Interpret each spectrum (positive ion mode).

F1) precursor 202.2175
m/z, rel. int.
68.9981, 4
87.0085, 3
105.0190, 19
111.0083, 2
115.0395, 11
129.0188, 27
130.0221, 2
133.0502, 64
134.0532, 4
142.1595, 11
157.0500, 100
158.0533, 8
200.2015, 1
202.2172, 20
Ion formula probably C12H28NO+. The call may need more than this one scan. Some main peaks are unassigned, so the spectrum may be mixed. Eluted at 680 s.

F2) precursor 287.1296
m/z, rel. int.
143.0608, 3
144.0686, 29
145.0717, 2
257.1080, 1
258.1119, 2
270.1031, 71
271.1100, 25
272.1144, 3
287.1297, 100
Ion formula probably C18H15N4+. Eluted at 652 s.
Assigned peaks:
  287.1297 C18H15N4+ precursor
  270.1031 C18H12N3+ (NH3 lost)
  144.0686 C9H8N2+•
Ranked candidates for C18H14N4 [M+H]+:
  Nc1ccc(-c2ccc(N)c3cccnc23)c2ncccc12 (in silico) 11%
  other 89%

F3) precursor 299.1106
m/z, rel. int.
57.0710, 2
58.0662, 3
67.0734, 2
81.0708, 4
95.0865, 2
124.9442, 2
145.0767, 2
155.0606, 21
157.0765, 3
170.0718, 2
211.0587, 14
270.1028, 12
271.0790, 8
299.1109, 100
Ion formula C12H20NaO7+; adduct and structure open. Eluted at 688 s.

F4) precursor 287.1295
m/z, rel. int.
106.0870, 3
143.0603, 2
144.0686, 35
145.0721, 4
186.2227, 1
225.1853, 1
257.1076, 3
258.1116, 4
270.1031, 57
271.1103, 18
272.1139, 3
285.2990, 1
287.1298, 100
Ion formula probably C18H15N4+. Eluted at 696 s.
Assigned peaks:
  287.1298 C18H15N4+ precursor
  270.1031 C18H12N3+ (NH3 lost)
  144.0686 C9H8N2+•

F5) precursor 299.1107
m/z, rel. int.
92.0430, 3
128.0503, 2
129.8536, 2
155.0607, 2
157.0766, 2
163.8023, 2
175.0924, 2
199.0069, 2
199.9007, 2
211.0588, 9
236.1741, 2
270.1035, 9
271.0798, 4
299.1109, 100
Ion formula C12H20NaO7+; adduct and structure open. This scan alone may not settle the call. Eluted at 709 s.

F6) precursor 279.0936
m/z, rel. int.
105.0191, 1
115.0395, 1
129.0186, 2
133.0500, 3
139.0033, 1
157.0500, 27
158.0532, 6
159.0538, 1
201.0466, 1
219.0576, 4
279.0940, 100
Ion formula probably C18H16OP+. Eluted at 711 s.

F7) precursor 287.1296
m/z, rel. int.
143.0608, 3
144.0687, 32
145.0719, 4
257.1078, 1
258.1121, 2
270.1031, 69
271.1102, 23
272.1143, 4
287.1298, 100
Ion formula probably C18H15N4+. Eluted at 663 s.
Assigned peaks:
  287.1298 C18H15N4+ precursor
  270.1031 C18H12N3+ (NH3 lost)
  144.0687 C9H8N2+•
Ranked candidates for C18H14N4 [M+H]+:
  Nc1ccc(-c2ccc(N)c3cccnc23)c2ncccc12 (in silico) 11%
  other 89%

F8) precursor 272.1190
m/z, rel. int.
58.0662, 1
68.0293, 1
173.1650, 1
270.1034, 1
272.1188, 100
Ion formula C18H14N3+; adduct and structure open. This scan alone may not settle the call. Eluted at 689 s.

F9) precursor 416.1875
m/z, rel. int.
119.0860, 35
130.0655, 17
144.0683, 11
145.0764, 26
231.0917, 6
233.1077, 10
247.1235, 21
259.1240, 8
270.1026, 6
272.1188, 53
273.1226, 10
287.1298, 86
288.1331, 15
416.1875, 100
By mass alone: 145.0764 C9H9N2+, 130.0655 C9H8N+, 119.0860 C9H11+. Commonly read as 130.0655 (indole methylene), though other structures fit. No confident formula. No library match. Eluted at 669 s.

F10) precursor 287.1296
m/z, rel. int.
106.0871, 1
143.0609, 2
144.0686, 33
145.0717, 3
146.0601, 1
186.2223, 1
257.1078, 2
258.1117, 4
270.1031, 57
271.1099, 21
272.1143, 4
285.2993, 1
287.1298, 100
Ion formula probably C18H15N4+. Eluted at 684 s.
Assigned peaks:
  287.1298 C18H15N4+ precursor
  270.1031 C18H12N3+ (NH3 lost)
  144.0686 C9H8N2+•
  143.0609 C9H7N2+

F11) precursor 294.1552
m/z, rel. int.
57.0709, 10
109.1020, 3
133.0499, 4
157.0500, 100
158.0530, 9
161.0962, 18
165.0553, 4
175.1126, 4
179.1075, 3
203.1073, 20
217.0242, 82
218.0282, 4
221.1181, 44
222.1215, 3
[M+NH4]+ of C12H20O7, probably Triethyl citrate, CCOC(=O)CC(O)(CC(=O)OCC)C(=O)OCC. Some main peaks are unassigned, so the spectrum may be mixed. Eluted at 654 s.

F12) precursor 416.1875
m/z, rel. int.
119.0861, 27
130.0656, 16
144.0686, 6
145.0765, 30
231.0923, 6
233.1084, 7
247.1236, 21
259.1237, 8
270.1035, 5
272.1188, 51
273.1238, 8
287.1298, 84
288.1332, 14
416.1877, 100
By mass alone: 145.0765 C9H9N2+, 130.0656 C9H8N+, 119.0861 C9H11+. Commonly read as 130.0656 (indole methylene), though other structures fit. No confident formula. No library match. Eluted at 638 s.

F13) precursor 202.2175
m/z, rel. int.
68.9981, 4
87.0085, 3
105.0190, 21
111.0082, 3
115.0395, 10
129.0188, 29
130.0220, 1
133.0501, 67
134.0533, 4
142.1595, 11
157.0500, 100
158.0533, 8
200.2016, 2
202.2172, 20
Ion formula probably C12H28NO+. The call may need more than this one scan. Some main peaks are unassigned, so the spectrum may be mixed. Eluted at 658 s.

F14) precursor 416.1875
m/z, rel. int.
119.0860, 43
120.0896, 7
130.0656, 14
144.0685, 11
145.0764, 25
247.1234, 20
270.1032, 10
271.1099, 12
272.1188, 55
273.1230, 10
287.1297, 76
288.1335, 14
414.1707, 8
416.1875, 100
By mass alone: 145.0764 C9H9N2+, 130.0656 C9H8N+, 119.0860 C9H11+. Commonly read as 130.0656 (indole methylene), though other structures fit. No confident formula. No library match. Eluted at 694 s.

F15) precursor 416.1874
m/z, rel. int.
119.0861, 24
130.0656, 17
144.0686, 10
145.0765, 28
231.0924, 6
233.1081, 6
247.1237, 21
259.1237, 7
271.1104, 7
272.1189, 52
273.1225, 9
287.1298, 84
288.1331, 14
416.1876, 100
By mass alone: 145.0765 C9H9N2+, 130.0656 C9H8N+, 119.0861 C9H11+. Commonly read as 130.0656 (indole methylene), though other structures fit. No confident formula. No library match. Eluted at 648 s.

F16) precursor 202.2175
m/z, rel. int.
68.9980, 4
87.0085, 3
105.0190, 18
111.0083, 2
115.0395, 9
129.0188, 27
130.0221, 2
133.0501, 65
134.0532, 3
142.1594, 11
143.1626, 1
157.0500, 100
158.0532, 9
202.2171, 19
Ion formula probably C12H28NO+. The call may need more than this one scan. Some main peaks are unassigned, so the spectrum may be mixed. Eluted at 701 s.

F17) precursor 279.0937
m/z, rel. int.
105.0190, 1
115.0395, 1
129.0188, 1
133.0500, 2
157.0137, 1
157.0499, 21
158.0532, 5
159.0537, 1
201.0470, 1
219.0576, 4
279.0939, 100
Ion formula probably C18H16OP+. Eluted at 668 s.

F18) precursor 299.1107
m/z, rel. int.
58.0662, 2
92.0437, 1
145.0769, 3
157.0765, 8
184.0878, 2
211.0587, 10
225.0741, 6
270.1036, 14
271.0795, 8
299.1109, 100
Ion formula C12H20NaO7+; adduct and structure open. Eluted at 667 s.

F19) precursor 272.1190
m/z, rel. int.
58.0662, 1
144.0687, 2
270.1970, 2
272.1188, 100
Ion formula C18H14N3+; adduct and structure open. This scan alone may not settle the call. Eluted at 711 s.

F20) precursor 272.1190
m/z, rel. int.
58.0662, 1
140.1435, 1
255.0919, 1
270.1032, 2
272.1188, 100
Ion formula C18H14N3+; adduct and structure open. Eluted at 644 s.

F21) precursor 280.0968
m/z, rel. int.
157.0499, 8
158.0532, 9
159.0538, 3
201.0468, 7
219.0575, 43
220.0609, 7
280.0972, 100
Ion formula probably C18H16OP+. What was isolated is the M+1 isotope of that ion. Eluted at 687 s.

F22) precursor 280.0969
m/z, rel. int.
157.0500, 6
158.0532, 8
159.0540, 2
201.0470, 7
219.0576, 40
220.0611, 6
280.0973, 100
Ion formula probably C18H16OP+. What was isolated is the M+1 isotope of that ion. Eluted at 645 s.

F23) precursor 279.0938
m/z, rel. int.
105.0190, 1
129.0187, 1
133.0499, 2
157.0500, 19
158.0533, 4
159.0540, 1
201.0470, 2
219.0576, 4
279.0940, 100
Ion formula probably C18H16OP+. Eluted at 636 s.

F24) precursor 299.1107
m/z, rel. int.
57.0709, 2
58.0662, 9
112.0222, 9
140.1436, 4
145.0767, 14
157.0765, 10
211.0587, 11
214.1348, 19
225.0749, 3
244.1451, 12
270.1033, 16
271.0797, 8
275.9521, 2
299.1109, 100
Ion formula C12H20NaO7+; adduct and structure open. Eluted at 656 s.

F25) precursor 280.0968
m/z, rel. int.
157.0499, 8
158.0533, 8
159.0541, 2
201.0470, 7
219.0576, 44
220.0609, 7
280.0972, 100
Ion formula probably C18H16OP+. What was isolated is the M+1 isotope of that ion. Eluted at 655 s.

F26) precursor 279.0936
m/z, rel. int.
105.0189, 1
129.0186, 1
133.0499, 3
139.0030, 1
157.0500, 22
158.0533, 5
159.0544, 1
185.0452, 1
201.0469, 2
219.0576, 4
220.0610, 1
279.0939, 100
Ion formula probably C18H16OP+. Eluted at 690 s.

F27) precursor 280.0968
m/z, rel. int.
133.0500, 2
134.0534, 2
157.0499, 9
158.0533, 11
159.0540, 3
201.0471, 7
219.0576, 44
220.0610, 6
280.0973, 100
Ion formula probably C18H16OP+. What was isolated is the M+1 isotope of that ion. Eluted at 708 s.

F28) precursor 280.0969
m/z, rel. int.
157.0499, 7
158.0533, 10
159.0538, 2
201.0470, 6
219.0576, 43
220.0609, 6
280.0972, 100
Ion formula probably C18H16OP+. What was isolated is the M+1 isotope of that ion. Eluted at 666 s.

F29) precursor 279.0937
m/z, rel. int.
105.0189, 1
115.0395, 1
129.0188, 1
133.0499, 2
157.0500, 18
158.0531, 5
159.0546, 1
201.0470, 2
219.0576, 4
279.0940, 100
Ion formula probably C18H16OP+. Eluted at 657 s.

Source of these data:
Source: Homo sapiens
Mass spectrometer: Q Exactive
Study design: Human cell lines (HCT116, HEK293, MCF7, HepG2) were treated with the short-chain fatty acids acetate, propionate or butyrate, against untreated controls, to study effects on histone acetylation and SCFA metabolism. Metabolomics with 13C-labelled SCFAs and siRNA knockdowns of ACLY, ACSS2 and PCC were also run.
Material: cultured cells
Time: 1 h
Treatment: Butyrate
Title: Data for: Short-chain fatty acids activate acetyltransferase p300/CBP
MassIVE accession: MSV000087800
